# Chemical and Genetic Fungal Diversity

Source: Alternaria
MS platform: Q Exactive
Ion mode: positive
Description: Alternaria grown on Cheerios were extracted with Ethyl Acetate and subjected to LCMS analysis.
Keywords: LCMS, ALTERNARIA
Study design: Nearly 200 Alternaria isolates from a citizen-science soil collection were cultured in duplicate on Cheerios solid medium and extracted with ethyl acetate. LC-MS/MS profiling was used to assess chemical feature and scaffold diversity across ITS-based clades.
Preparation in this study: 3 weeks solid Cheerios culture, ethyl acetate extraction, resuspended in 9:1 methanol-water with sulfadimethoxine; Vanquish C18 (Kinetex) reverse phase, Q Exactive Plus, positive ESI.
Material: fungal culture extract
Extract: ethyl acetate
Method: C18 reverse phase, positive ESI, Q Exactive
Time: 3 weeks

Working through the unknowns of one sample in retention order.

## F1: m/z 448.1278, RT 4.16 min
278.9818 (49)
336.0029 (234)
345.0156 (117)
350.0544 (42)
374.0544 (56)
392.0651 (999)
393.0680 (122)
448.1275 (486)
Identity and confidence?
Reads as metal adduct ion.

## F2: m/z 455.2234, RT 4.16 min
85.0646 (23) <C5H9O+>
306.1409 (25) <C13H21N3NaO4+>
313.1627 (113) <C15H22N4NaO2+>
321.1885 (55) <C14H26N4NaO3+>
331.1731 (164) <C15H24N4NaO3+>
332.1762 (18)
341.1105 (20) <C16H18N2NaO5+>
349.1835 (373) <C15H26N4NaO4+>
350.1866 (38)
437.2204 (17)
455.2255 (999) <C22H32N4NaO5+ precursor>
Best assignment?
Likely formula C22H32N4O5 ([M+Na]+, ion C22H32N4NaO5+).
Ranked candidates for C22H32N4O5 [M+Na]+: 0.51 CC(C)CC1NC(=O)C(C)N(C)C(=O)CNC(=O)C(C(O)c2ccccc2)N(C)C1=O | 0.49 none of these

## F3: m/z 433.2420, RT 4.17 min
58.0653 (999) <C3H8N+>
84.0442 (145) <C4H6NO+>
86.0962 (144) <C5H12N+>
115.0863 (145) <C5H11N2O+>
120.0805 (148) <C8H10N+>
132.0805 (142) <C9H10N+>
134.0962 (135) <C9H12N+>
141.0654 (156) <C6H9N2O2+>
160.0753 (865) <C10H10NO+>
169.0604 (247) <C7H9N2O3+>
171.1487 (223) <C9H19N2O+>
199.1437 (238) <C10H19N2O2+>
214.1183 (502) <C9H16N3O3+>
217.0971 (203) <C12H13N2O2+>
238.1544 (380) <C12H20N3O2+>
273.1230 (156) <C15H17N2O3+>
312.1705 (146) <C18H22N3O2+>
415.2362 (260)
Identity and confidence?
Likely formula C22H32N4O5 ([M+H]+, ion C22H33N4O5+). A better scan would help confirm this.
Ranked candidates for C22H32N4O5 [M+H]+: 0.26 CC(C)CC1NC(=O)C(C)N(C)C(=O)CNC(=O)C(C(O)c2ccccc2)N(C)C1=O | 0.03 CC(C)CC1NC(=O)CNC(=O)C(C)N(C)C(=O)C(C(O)c2ccccc2)N(C)C1=O | 0.71 none of these

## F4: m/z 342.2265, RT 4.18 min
81.0697 (213) <C6H9+>
86.0598 (999) <C4H8NO+>
93.0696 (162) <C7H9+>
95.0853 (385) <C7H11+>
119.0852 (175) <C9H11+>
121.1008 (219)
161.1320 (236) <C12H17+>
163.0724 (175)
175.1477 (235) <C13H19+>
179.1427 (203) <C12H19O+>
188.0677 (833)
196.0940 (912)
221.1528 (167) <C14H21O2+>
239.1633 (155) <C14H23O3+>
260.2000 (177) <C17H26NO+ (CH6O4 lost)>
278.0496 (242)
288.1951 (244) <C18H26NO2+ (3 H2O lost)>
306.2054 (439) <C18H28NO3+ (2 H2O lost)>
Identity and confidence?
Likely formula C18H31NO5 ([M+H]+, ion C18H32NO5+).

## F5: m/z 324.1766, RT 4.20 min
81.0697 (63) <C6H9+>
86.0598 (76) <C4H8NO+>
93.0698 (36) <C7H9+>
95.0853 (72) <C7H11+>
109.0643 (38) <C7H9O+>
119.0853 (35) <C9H11+>
123.0799 (39) <C8H11O+>
167.0674 (83) <C7H12NaO3+>
209.1507 (843) <C11H22NaO2+>
210.1541 (48)
238.1043 (115) <C10H17NNaO4+ (C5H10O lost)>
253.1403 (802) <C12H22NaO4+ (C3H5NO lost)>
254.1438 (54)
288.1953 (36)
289.1782 (49)
305.1726 (44)
306.2051 (67)
324.1776 (999) <C15H27NNaO5+ precursor>
Which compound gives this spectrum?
Likely formula C15H27NO5 ([M+Na]+, ion C15H27NNaO5+).
Ranked candidates for C15H27NO5 [M+Na]+: 0.06 CC(NC(=O)C(C)C1CCC(CC(O)C(C)C)O1)C(=O)O (in silico) | 0.05 CCC(O)C(C)C1CCC(C(C)C(=O)NC(C)C(=O)O)O1 (in silico) | 0.89 none of these

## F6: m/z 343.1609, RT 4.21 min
81.0697 (102) <C6H9+>
86.0598 (103) <C4H8NO+>
86.0962 (113) <C5H12N+>
93.0696 (83) <C7H9+>
95.0853 (119) <C7H11+>
105.0696 (103) <C8H9+>
107.0852 (362) <C8H11+>
109.1009 (112) <C8H13+>
119.0852 (116) <C9H11+>
121.1008 (150)
147.1164 (363) <C11H15+>
165.1269 (429) <C11H17O+>
166.1304 (75)
183.1371 (75) <C11H19O2+>
188.0677 (308) <C9H11NNaO2+>
196.0940 (365) <C8H15NNaO3+>
211.1320 (230) <C12H19O3+>
343.1613 (999) <C17H24N2NaO4+ precursor>
What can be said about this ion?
Best ion formula, uncertain: C17H24N2NaO4+. A better scan would help confirm this.

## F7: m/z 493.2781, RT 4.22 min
67.0542 (274) <C5H7+>
85.0646 (997) <C5H9O+>
95.0489 (256) <C6H7O+>
113.0594 (853) <C6H9O2+>
251.1426 (170) <C18H19O+>
269.1532 (189) <C18H21O2+>
281.1908 (142)
297.1478 (372)
309.1835 (143)
315.1582 (134) <C19H23O4+>
327.1945 (293) <C21H27O3+>
417.2254 (268) <C24H33O6+ (C3H8O2 lost)>
421.2358 (197) <C27H33O4+ (H8O4 lost)>
439.2454 (410) <C27H35O5+ (3 H2O lost)>
457.2542 (200)
475.2673 (999) <C27H39O7+ (H2O lost)>
476.2711 (171)
493.2796 (711) <C27H41O8+ precursor>
Which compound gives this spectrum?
Likely formula C27H40O8 ([M+H]+, ion C27H41O8+).

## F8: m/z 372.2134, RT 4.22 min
76.0755 (39) <C3H10NO+>
81.0697 (46) <C6H9+>
84.0805 (24) <C5H10N+>
95.0339 (54) <C2H7O4+>
95.0853 (22) <C7H11+>
101.0232 (28) <C4H5O3+>
116.1067 (458) <C6H14NO+>
123.1165 (93) <C9H15+>
142.1223 (21) <C8H16NO+>
226.0889 (55)
227.0919 (54) <C12H14NNaO2+•>
341.1711 (46) <C19H26NaO4+ (CH5N lost)>
372.2134 (999) <C20H31NNaO4+ precursor>
What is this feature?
Likely formula C20H31NO4 ([M+Na]+, ion C20H31NNaO4+).

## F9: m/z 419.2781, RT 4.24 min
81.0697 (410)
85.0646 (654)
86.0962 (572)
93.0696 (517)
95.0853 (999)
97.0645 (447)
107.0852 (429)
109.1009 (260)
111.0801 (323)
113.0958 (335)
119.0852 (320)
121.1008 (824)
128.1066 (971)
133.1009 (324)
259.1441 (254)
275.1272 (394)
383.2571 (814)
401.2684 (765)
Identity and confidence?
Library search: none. Formula: undetermined. Precursor loses H2O to 401.2684, 2 H2O to 383.2571. By mass alone: 133.1009 C10H13+, 128.1066 C7H14NO+, 119.0852 C9H11+, 113.0958 C7H13O+, 111.0801 C7H11O+, 109.1009 C8H13+, 107.0852 C8H11+, 97.0645 C6H9O+, 95.0853 C7H11+, 93.0696 C7H9+, 86.0962 C5H12N+, 85.0646 C5H9O+, 81.0697 C6H9+.

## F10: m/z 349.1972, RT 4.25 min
95.0852 (26) <C7H11+>
100.0389 (24)
109.1010 (24) <C8H13+>
119.0852 (27) <C9H11+>
121.1007 (26)
145.1007 (31) <C11H13+>
151.0385 (35) <C8H7O3+>
159.1163 (24) <C12H15+>
161.0956 (29) <C11H13O+>
217.0840 (24)
218.0804 (139)
237.1085 (53) <C11H18NaO4+>
259.1684 (42) <C17H23O2+ (CH7NaO3 lost)>
313.1423 (46)
331.1528 (50)
331.1886 (37)
332.2213 (58)
349.1977 (999) <C18H30NaO5+ precursor>
Identity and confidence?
Best ion formula, uncertain: C18H30NaO5+. A better scan would help confirm this.

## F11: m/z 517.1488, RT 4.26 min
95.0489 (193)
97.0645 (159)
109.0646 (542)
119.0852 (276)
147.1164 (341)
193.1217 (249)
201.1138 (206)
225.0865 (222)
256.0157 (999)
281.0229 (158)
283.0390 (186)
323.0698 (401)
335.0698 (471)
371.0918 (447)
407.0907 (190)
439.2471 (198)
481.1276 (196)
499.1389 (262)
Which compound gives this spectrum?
Reads as metal adduct ion.

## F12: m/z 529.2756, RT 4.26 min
203.1061 (15) <C13H15O2+>
215.1268 (25) <C11H19O4+>
333.1297 (23) <C16H22NaO6+>
385.1974 (31) <C21H30NaO5+>
403.2076 (263) <C21H32NaO6+>
404.2115 (31)
459.1958 (16)
471.2336 (15) <C25H36NaO7+ (C3H6O lost)>
529.2764 (999) <C28H42NaO8+ precursor>
What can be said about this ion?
Likely formula C28H42O8 ([M+Na]+, ion C28H42NaO8+).

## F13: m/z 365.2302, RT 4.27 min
71.0490 (809) <C4H7O+>
81.0697 (569) <C6H9+>
83.0852 (601) <C6H11+>
95.0853 (583) <C7H11+>
107.0853 (464) <C8H11+>
109.1009 (496) <C8H13+>
111.0802 (607) <C7H11O+>
121.1010 (472)
145.1008 (425) <C11H13+>
161.0955 (567) <C11H13O+>
189.0909 (487) <C12H13O2+>
231.1372 (473) <C15H19O2+>
319.0587 (486)
329.2101 (432) <C21H29O3+ (2 H2O lost)>
334.2112 (999)
346.2007 (654)
347.0539 (623)
348.2179 (447)
Identity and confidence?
Likely formula C21H32O5 ([M+H]+, ion C21H33O5+). A better scan would help confirm this.

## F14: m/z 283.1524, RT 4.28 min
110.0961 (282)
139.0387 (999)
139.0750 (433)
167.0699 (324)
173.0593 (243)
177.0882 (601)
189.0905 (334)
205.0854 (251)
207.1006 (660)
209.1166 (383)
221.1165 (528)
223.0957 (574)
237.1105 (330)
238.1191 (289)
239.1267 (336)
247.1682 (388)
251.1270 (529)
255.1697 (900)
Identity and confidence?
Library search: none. Formula: undetermined. Precursor loses CH4O to 251.1270, C2H6O to 237.1105. By mass alone: 139.0387 C7H7O3+, 110.0961 C7H12N+.

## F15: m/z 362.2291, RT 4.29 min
81.0697 (23) <C6H9+>
93.0696 (20) <C7H9+>
95.0852 (29) <C7H11+>
107.0853 (22) <C8H11+>
120.0806 (33) <C8H10N+>
161.0955 (21) <C11H13O+>
163.0723 (42) <C8H12NaO2+>
169.0969 (21)
177.0882 (34) <C9H14NaO2+>
191.0814 (39)
207.0986 (37) <C10H16NaO3+>
259.1440 (31)
274.1407 (23) <C14H21NNaO3+ (C5H12O lost)>
276.1563 (240) <C14H23NNaO3+ (C5H10O lost)>
278.1719 (36) <C14H25NNaO3+ (C5H8O lost)>
292.1516 (23) <C14H23NNaO4+ (C5H10 lost)>
344.2209 (31)
362.2293 (999) <C19H33NNaO4+ precursor>
Identity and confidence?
Best ion formula, uncertain: C19H33NNaO4+.

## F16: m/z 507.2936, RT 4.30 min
71.0490 (172) <C4H7O+>
81.0697 (288) <C6H9+>
97.0645 (599) <C6H9O+>
99.0802 (391) <C6H11O+>
109.0645 (960) <C7H9O+>
127.0750 (945) <C7H11O2+>
137.0958 (400) <C9H13O+>
161.0955 (320) <C11H13O+>
187.0749 (328) <C12H11O2+>
189.0906 (517) <C12H13O2+>
189.1267 (212) <C13H17O+>
191.1062 (190) <C12H15O2+>
217.1217 (475) <C14H17O2+>
219.1375 (258) <C14H19O2+>
247.1321 (304) <C15H19O3+>
327.1941 (269) <C21H27O3+>
345.2047 (999) <C21H29O4+>
363.2155 (604) <C21H31O5+>
Best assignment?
Best ion formula, uncertain: C28H43O8+.

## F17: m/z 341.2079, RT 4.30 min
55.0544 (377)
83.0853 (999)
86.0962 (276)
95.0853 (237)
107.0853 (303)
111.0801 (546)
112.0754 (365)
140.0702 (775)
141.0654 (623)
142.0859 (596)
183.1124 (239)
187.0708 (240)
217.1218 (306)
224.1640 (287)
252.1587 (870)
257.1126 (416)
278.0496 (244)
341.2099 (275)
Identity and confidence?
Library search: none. Formula: undetermined. By mass alone: 142.0859 C7H12NO2+, 141.0654 C6H9N2O2+, 140.0702 C7H10NO2+, 112.0754 C6H10NO+, 111.0801 C7H11O+, 107.0853 C8H11+, 95.0853 C7H11+, 86.0962 C5H12N+, 83.0853 C6H11+, 55.0544 C4H7+.

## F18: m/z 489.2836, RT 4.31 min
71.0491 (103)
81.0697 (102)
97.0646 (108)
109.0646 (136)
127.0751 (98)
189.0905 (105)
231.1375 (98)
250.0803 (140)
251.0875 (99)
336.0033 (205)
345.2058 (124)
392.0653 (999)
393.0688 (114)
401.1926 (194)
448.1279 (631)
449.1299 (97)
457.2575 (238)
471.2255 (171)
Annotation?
Composition C28H41O7+; not identified further. A better scan would help confirm this. Much of the strong signal is not assigned to this ion.

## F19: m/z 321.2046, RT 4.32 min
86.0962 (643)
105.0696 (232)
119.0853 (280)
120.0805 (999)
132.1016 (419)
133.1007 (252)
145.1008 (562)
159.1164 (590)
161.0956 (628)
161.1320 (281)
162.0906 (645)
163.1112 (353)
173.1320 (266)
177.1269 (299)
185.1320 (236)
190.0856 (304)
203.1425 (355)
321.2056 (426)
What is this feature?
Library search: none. Formula: undetermined. By mass alone: 173.1320 C13H17+, 163.1112 C11H15O+, 161.1320 C12H17+, 159.1164 C12H15+, 145.1008 C11H13+, 133.1007 C10H13+, 132.1016 C6H14NO2+, 120.0805 C8H10N+, 119.0853 C9H11+, 105.0696 C8H9+, 86.0962 C5H12N+.

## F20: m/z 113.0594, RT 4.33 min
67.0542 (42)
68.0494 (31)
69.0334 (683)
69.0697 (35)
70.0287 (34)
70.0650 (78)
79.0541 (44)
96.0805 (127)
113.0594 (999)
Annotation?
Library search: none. Formula: undetermined. By mass alone: 79.0541 C6H7+, 69.0697 C5H9+, 69.0334 C4H5O+, 67.0542 C5H7+.

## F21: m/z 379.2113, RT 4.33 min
81.0696 (268) <C6H9+>
95.0489 (220) <C6H7O+>
95.0853 (295) <C7H11+>
119.0852 (233) <C9H11+>
121.1007 (231)
123.0436 (288) <C7H7O2+>
145.1007 (210) <C11H13+>
163.0723 (431)
164.0750 (193)
177.0879 (999)
178.0918 (762)
204.1372 (232)
207.0984 (621)
208.1019 (754)
325.1794 (242) <C21H25O3+ (3 H2O lost)>
343.1888 (420) <C21H27O4+ (2 H2O lost)>
361.1993 (388) <C21H29O5+ (H2O lost)>
379.2090 (809) <C21H31O6+ precursor>
Best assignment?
Likely formula C21H30O6 ([M+H]+, ion C21H31O6+).
Ranked candidates for C21H30O6 [M+H]+: 0.04 Bicycloalternarene D, CC(=CCCC(C)(O)C1CC2=C(CCC(O)C2=O)O1)CCC=C(C)C(=O)O | 0.03 Bicycloalternarene C, CC(=CCCC(C)(O)C1CC2=C(O1)C(O)CCC2=O)CCC=C(C)C(=O)O | 0.03 Bicycloalternarene F, CC(=CCCC1(C)OC2=C(CC1O)C(=O)CCC2O)CCC=C(C)C(=O)O | 0.90 none of these

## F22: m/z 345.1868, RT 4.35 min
163.0722 (522) <C6H7N6+>
177.0878 (999) <C7H9N6+>
178.0919 (40)
207.0983 (552)
239.1245 (90) <C9H15N6O2+>
What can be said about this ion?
Best ion formula, uncertain: C13H25N6O5+. This ion alone may not settle the call.

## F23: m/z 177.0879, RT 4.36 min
55.0292 (23) <C2H3N2+>
69.0446 (217) <C3H5N2+>
82.0398 (25) <C3H4N3+ (C4H5N3 lost)>
91.0539 (14)
93.0696 (14)
94.0397 (16) <C4H4N3+ (C3H5N3 lost)>
96.0553 (138) <C4H6N3+ (C3H3N3 lost)>
117.0695 (13)
119.0489 (31)
123.0661 (42) <C5H7N4+ (C2H2N2 lost)>
131.0852 (22)
136.0613 (16) <C5H6N5+ (C2H3N lost)>
148.0614 (29) <C6H6N5+ (CH3N lost)>
149.0957 (34)
150.0770 (23) <C6H8N5+ (HCN lost)>
150.0908 (23)
159.1164 (25)
177.0879 (999) <C7H9N6+ precursor>
Best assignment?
Best ion formula, uncertain: C7H9N6+.

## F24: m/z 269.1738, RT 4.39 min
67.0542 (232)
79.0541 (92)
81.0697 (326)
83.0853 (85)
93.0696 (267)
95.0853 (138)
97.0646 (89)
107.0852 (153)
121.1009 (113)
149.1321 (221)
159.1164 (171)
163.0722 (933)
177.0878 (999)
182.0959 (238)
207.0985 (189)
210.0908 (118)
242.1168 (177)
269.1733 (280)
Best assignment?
Best ion formula, uncertain: C15H25O4+. Much of the strong signal is not assigned to this ion.

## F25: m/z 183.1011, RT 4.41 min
67.0542 (36) <C5H7+>
93.0696 (35) <C7H9+ (C3H6O3 lost)>
95.0489 (48) <C6H7O+ (C4H8O2 lost)>
95.0853 (38) <C7H11+ (C3H4O3 lost)>
109.1009 (31) <C8H13+ (C2H2O3 lost)>
111.0437 (65) <C6H7O2+ (C4H8O lost)>
113.9633 (49)
123.0437 (137) <C7H7O2+ (C3H8O lost)>
123.0800 (35) <C8H11O+ (C2H4O2 lost)>
125.0593 (120) <C7H9O2+ (C3H6O lost)>
133.1008 (32)
137.0957 (34) <C9H13O+ (CH2O2 lost)>
139.0750 (127) <C8H11O2+ (C2H4O lost)>
141.0542 (92) <C7H9O3+ (C3H6 lost)>
165.0905 (83) <C10H13O2+ (H2O lost)>
166.0850 (37)
167.0697 (75) <C9H11O3+ (CH4 lost)>
183.1011 (999) <C10H15O3+ precursor>
Which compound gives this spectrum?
Likely formula C10H14O3 ([M+H]+, ion C10H15O3+).
